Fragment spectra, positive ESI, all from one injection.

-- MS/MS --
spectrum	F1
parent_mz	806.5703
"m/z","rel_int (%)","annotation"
"806.5698","64","C44H82NNaO8P+ (precursor)"
"804.5547","34",""
"748.5003","21",""
"747.4957","51","C41H73NaO8P+ (loss of C3H9N)"
"745.4814","25",""
"625.5142","12",""
"624.5067","26",""
"623.5032","69",""
"622.4918","18",""
"621.4879","40",""
"601.5209","27",""
"599.5076","15",""
"184.0734","60",""
"146.9817","100","C2H5NaO4P+"
Assignment: Best ion formula, uncertain: C44H82NNaO8P+. Class: Glycerophospholipids. Elutes at 8.3 min.

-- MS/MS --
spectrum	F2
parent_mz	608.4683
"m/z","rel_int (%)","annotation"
"608.4683","26","C32H67NO7P+ (precursor)"
"590.4556","6","C32H65NO6P+ (loss of H2O)"
"425.3997","3",""
"185.0762","5",""
"184.0738","100",""
"125.0006","5","C2H6O4P+"
"104.1082","24","C5H14NO+"
Assignment: Likely the lipid LPC 24:0 (C32H66NO7P, [M+H]+). This scan alone may not settle the call. Elutes at 8.0 min.

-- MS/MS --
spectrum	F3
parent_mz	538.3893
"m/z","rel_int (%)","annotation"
"538.3893","13","C27H57NO7P+ (precursor)"
"520.3773","4","C27H55NO6P+ (loss of H2O)"
"355.3224","4",""
"185.0769","5",""
"184.0735","100",""
"124.9999","5","C2H6O4P+"
"104.1081","14","C5H14NO+"
Assignment: Likely the lipid LPC 19:0 (C27H56NO7P, [M+H]+). Elutes at 7.5 min.

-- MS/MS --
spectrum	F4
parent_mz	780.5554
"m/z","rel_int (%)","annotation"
"780.5526","37","C42H80NNaO8P+ (precursor)"
"723.4933","4","C39H73NaO8P+ (loss of C3H7N)"
"722.4822","12",""
"721.4802","22","C39H71NaO8P+ (loss of C3H9N)"
"599.4958","4",""
"598.4904","16",""
"597.4875","33",""
"576.5078","4",""
"575.5062","17",""
"502.3275","4",""
"185.0784","5",""
"184.0728","100",""
"164.9914","6","C2H7NaO5P+"
"146.9818","38","C2H5NaO4P+"
Assignment: Best ion formula, uncertain: C42H80NNaO8P+. Class: Glycerophospholipids. Elutes at 6.4 min.

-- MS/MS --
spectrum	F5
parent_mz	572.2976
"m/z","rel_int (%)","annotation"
"572.3062","7",""
"514.2229","38","C22H38NNaO9P+ (loss of C4H10)"
"513.2240","100","C23H39NaO9P+ (loss of C3H9N)"
"444.9097","7",""
"389.2294","37",""
"372.2006","6",""
"349.0931","6",""
"305.1357","6",""
"285.1364","6",""
"195.0107","5",""
"184.0731","48",""
"177.9647","5",""
"146.9829","21",""
"104.1082","18","C5H14NO+"
Assignment: Best ion formula, uncertain: C26H48NNaO9P+. This ion alone may not settle the call. Elutes at 5.1 min.

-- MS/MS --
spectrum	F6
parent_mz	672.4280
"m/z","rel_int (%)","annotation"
"672.4270","14","C33H64NNaO9P+ (precursor)"
"615.3566","3",""
"614.3550","4",""
"613.3513","22","C30H55NaO9P+ (loss of C3H9N)"
"491.3641","4",""
"490.3611","8",""
"489.3578","36",""
"467.3752","5",""
"185.0791","4",""
"184.0738","100",""
"146.9836","7",""
"125.0024","2",""
Assignment: Best ion formula, uncertain: C33H64NNaO9P+. Elutes at 7.6 min.

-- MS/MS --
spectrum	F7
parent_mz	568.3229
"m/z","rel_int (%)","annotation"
"550.3127","7","C26H49NO9P+ (loss of H2O)"
"480.2434","7",""
"470.2555","7","C20H41NO9P+ (loss of C6H10O)"
"462.2216","6",""
"438.2265","28","C19H37NO8P+"
"409.1635","9","C17H30O9P+"
"389.1151","7",""
"312.1212","9",""
"256.0934","7","C8H19NO6P+"
"221.1630","6",""
"184.0727","100",""
"104.1095","20",""
"102.0610","7",""
"99.0809","6","C6H11O+"
Assignment: Ion C26H51NO10P+, likely [M+H]+ of C26H50NO10P; structure open. Class: Glycerophospholipids. This scan alone may not settle the call. Elutes at 5.0 min.

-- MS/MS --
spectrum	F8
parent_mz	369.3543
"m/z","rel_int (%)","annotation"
"369.3538","40","C27H45+ (precursor)"
"215.1792","21","C16H23+"
"175.1500","38","C13H19+"
"161.1339","77","C12H17+"
"149.1344","23",""
"147.1177","100","C11H15+"
"135.1182","31","C10H15+"
"133.1013","28","C10H13+"
"123.1186","17","C9H15+"
"119.0864","35","C9H11+"
"109.1028","33","C8H13+"
"107.0879","29",""
"105.0712","25","C8H9+"
"95.0878","32",""
Assignment: [M+H-2H2O]+ of C27H48O2; a weak lead is 5beta-cholestane-3alpha,7alpha-diol, CC(C)CCCC(C)C1CCC2C3C(O)CC4CC(O)CCC4(C)C3CCC12C or something close to it. Elutes at 10.2 min.
Chance of each structure for C27H48O2 [M+H-2H2O]+: 5-beta-cholestan-3-beta,6-beta-diol, CC(C)CCCC(C)C1CCC2C3CC(O)C4CC(O)CCC4(C)C3CCC12C 13%; CC(C)CCCC(C)C1CCC2C3CCC4CC(O)CC(O)C4(C)C3CCC12C 6%; 5beta-cholestane-3alpha,7alpha-diol, CC(C)CCCC(C)C1CCC2C3C(O)CC4CC(O)CCC4(C)C3CCC12C 5%; 5alpha-Hydroxycholesterol, CC(C)CCCC(C)C1CCC2C3CCC4(O)CC(O)CCC4(C)C3CCC12C 5%; something else 71%

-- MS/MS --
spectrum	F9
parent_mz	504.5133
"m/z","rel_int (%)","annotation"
"504.5206","44",""
"501.3356","7",""
"408.4296","7",""
"366.3733","9","C24H48NO+"
"267.2912","22",""
"266.2828","100","C18H36N+"
"257.2734","5",""
"256.2605","13","C16H34NO+"
"239.2326","7",""
"184.2087","8",""
"182.1947","5",""
"170.1881","9",""
"156.1771","9",""
"123.1177","6","C9H15+"
Assignment: [M+H]+ of C34H65NO; a weak lead is N-[(9Z,12Z)-octadeca-9,12-dienyl]hexadecanamide, CCCCCC=CCC=CCCCCCCCCNC(=O)CCCCCCCCCCCCCCC or something close to it. Elutes at 11.2 min.
Chance of each structure for C34H65NO [M+H]+: N-[(9Z,12Z)-octadeca-9,12-dienyl]hexadecanamide, CCCCCC=CCC=CCCCCCCCCNC(=O)CCCCCCCCCCCCCCC 56%; something else 44%

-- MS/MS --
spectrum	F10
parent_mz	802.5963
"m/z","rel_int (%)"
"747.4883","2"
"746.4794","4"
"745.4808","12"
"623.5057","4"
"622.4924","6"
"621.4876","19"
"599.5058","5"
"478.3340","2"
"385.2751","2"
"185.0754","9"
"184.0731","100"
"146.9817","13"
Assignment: Likely the lipid PC 36:2;O (C44H84NO9P, [M+H]+). Elutes at 9.4 min.

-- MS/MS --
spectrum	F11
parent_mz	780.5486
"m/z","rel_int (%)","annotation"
"780.5470","26","C42H80NNaO8P+ (precursor)"
"722.4766","9","C38H70NNaO8P+ (loss of C4H10)"
"721.4781","26","C39H71NaO8P+ (loss of C3H9N)"
"599.5029","11",""
"598.4860","19",""
"597.4841","38",""
"577.5166","8",""
"576.4984","5",""
"575.4977","11",""
"407.2424","4",""
"335.2198","5",""
"184.0722","100",""
"146.9818","48","C2H5NaO4P+"
"129.1009","6",""
Assignment: Best ion formula, uncertain: C42H80NNaO8P+. Class: Glycerophospholipids. Elutes at 5.9 min.

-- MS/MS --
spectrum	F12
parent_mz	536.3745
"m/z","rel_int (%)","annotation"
"536.3760","11","C27H55NO7P+ (precursor)"
"518.3618","3",""
"353.3088","3",""
"258.1101","2",""
"185.0777","6",""
"184.0736","100",""
"125.0002","4","C2H6O4P+"
"104.1075","12","C5H14NO+"
Assignment: A weak lead: LPC 19:1, C27H54NO7P, [M+H]+. Elutes at 7.0 min.

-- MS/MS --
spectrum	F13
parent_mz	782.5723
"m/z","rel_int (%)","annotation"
"782.5687","21","C42H82NNaO8P+ (precursor)"
"724.4922","6",""
"723.4896","13","C39H73NaO8P+ (loss of C3H9N)"
"667.5394","4",""
"600.4908","5",""
"599.5014","6",""
"577.5136","12",""
"477.8135","4",""
"306.0086","4",""
"226.0372","4",""
"184.0729","100",""
"167.0642","4",""
"166.0686","5",""
"146.9800","24",""
Assignment: Best ion formula, uncertain: C42H82NNaO8P+. This ion alone may not settle the call. Elutes at 11.1 min.

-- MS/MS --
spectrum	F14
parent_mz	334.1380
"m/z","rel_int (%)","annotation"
"243.0891","7",""
"217.1015","8",""
"198.9018","7",""
"191.0366","8",""
"189.0724","18",""
"188.0660","17","C6H10N3O4+"
"150.0609","12",""
"149.0587","100","C9H9O2+"
"137.0116","8",""
"120.0823","8","C8H10N+"
"118.0666","10","C8H8N+"
"117.0725","8",""
"110.0702","8","C5H8N3+"
"105.0338","32","C7H5O+"
Assignment: Best ion formula, uncertain: C16H20N3O5+. This scan alone may not settle the call. Elutes at 2.3 min.

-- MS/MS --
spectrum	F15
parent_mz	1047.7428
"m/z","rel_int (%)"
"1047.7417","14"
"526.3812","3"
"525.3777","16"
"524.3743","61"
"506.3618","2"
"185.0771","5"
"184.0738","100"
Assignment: Best ion formula, uncertain: C52H109N2O14P2+. Class: Glycerophospholipids. Elutes at 7.1 min.

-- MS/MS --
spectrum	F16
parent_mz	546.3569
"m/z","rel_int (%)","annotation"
"546.3578","15","C26H54NNaO7P+ (precursor)"
"489.2901","4",""
"488.2900","26",""
"487.2836","100","C23H45NaO7P+ (loss of C3H9N)"
"478.3294","7",""
"444.2613","3",""
"342.3080","11",""
"341.3069","44","C21H41O3+"
"285.2736","2",""
"240.1053","2",""
"184.0746","33",""
"164.9927","4",""
"146.9825","33",""
"104.1092","18",""
Assignment: A weak lead: LPC 18:0, C26H54NO7P, [M+Na]+. Elutes at 7.1 min.

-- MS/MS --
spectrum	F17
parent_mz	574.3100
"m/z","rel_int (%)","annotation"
"574.3151","8","C26H50NNaO9P+ (precursor)"
"544.5172","7",""
"517.2454","7",""
"516.2400","26",""
"515.2361","100","C23H41NaO9P+ (loss of C3H9N)"
"392.2467","9",""
"391.2514","12",""
"389.2289","7",""
"375.1179","7","C14H25NaO8P+"
"184.0729","49",""
"176.9917","7","C3H7NaO5P+"
"146.9807","8","C2H5NaO4P+"
"120.0804","7","C8H10N+"
"104.1045","15",""
Assignment: A weak lead: PC 18:1;O, C26H50NO9P, [M+Na]+. Elutes at 4.9 min.

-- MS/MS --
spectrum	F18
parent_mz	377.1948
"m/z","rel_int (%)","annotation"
"210.1196","5",""
"209.1165","42","C12H17O3+ (piece *C(C)(C)c1ccc(OCC(O)CO)cc1)"
"136.0837","8",""
"135.0803","100","C9H11O+"
"107.0491","13","C7H7O+"
Assignment: Likely Bisphenol A bis(2,3-dihydroxypropyl) ether, CC(C)(c1ccc(OCC(O)CO)cc1)c1ccc(OCC(O)CO)cc1 (C21H28O6, [M+H]+). Class: Benzene and substituted derivatives. Elutes at 4.3 min.
Chance of each structure for C21H28O6 [M+H]+: Bisphenol A bis(2,3-dihydroxypropyl) ether, CC(C)(c1ccc(OCC(O)CO)cc1)c1ccc(OCC(O)CO)cc1 85%; something else 15%

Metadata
Organism or sample type: Mus musculus
Instrument: impact
Study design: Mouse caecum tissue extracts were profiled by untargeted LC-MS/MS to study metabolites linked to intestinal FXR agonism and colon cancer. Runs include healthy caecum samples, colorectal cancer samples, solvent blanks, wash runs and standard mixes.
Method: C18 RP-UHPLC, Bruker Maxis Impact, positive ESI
Material: caecum tissue
Health: colorectal cancer
Extract: methanol-water (1:1)
Study: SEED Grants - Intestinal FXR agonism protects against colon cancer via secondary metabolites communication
